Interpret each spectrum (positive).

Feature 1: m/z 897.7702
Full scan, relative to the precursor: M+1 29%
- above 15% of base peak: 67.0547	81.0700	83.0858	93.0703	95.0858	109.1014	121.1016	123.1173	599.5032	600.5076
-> Composition C57H102NO6+; not identified further. The selected precursor is its M+1 isotope peak. tR 1196 s. Collision energy 27.5.

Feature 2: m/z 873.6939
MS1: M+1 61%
- above 15% of base peak: 523.4739	873.6973 [C55H94NaO6+ (precursor)]
- below 15%: 81.0703 [C6H9+]	91.9540	95.0857 [C7H11+]	351.2302	545.4551	617.4548 [C39H62NaO4+]	623.5013	645.4887 [C41H66NaO4+]
-> Ion formula probably C55H94NaO6+. tR 1193 s. Collision energy 27.5.

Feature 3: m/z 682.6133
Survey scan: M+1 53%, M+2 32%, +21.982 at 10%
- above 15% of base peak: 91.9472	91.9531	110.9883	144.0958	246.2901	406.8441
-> Likely inorganic or metal-containing ion. tR 1199 s. Collision energy 27.5.

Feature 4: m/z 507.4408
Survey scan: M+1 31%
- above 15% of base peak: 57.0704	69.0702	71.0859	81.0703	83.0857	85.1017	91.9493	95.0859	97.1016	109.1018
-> Low-mass fragments fit 109.1018 C8H13+, 97.1016 C7H13+, 95.0859 C7H11+, 85.1017 C6H13+, 83.0857 C6H11+, 81.0703 C6H9+, 71.0859 C5H11+, 69.0702 C5H9+, 57.0704 C4H9+. tR 1199 s. Collision energy 27.5.

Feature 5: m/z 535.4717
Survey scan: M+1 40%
- above 15% of base peak: 57.0704 [C4H9+]	69.0702 [C5H9+]	71.0859 [C5H11+]	81.0703 [C6H9+]	83.0858 [C6H11+]	85.1015 [C6H13+]	91.9498	95.0859 [C7H11+]	97.1018 [C7H13+]	535.4727 [C34H63O4+ (precursor)]
-> Composition C34H63O4+; not identified further. tR 1196 s. Collision energy 27.5.

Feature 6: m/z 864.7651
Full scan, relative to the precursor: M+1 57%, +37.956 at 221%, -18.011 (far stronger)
- above 15% of base peak: 81.0705 [C6H9+]	85.1014 [C6H13+]	91.9518	95.0858 [C7H11+]	97.1015 [C7H13+]	197.0812 [C10H13O4+]	213.0148	549.4889 [C35H65O4+]	577.5188 [C37H69O4+]	779.6805 [C48H91O7+ loss of C5H11N]
-> Ion formula probably C53H102NO7+. The call may need more than this one scan. tR 1194 s. Collision energy 27.5.

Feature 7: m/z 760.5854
- above 15% of base peak: 184.0740 [C5H15NO4P+]
- below 15%: 91.9501	467.4095 [C29H55O4+]	482.4318	538.4932	560.4766	713.6305
-> C42H83NO8P+; most likely C42H82NO8P as [M+H]+. No structure assigned. The spectrum may be mixed. tR 1188 s. Collision energy 27.5.

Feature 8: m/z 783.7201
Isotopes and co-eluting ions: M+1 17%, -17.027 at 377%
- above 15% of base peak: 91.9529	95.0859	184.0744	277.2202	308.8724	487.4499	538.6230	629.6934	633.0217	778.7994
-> Low-mass fragments fit 95.0859 C7H11+. tR 1199 s. Collision energy 27.5.

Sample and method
Species: Mus musculus
Acquired on: Thermo Q Exactive Orbitrap
Run details: medium: linoleic acid-enriched diet; material: blood plasma; treatment: vehicle; diet: LA; chromatography: Reversed phase; Thermo Acclaim C30 (150 x 2.1mm,3um); sample source: Plasma
Title: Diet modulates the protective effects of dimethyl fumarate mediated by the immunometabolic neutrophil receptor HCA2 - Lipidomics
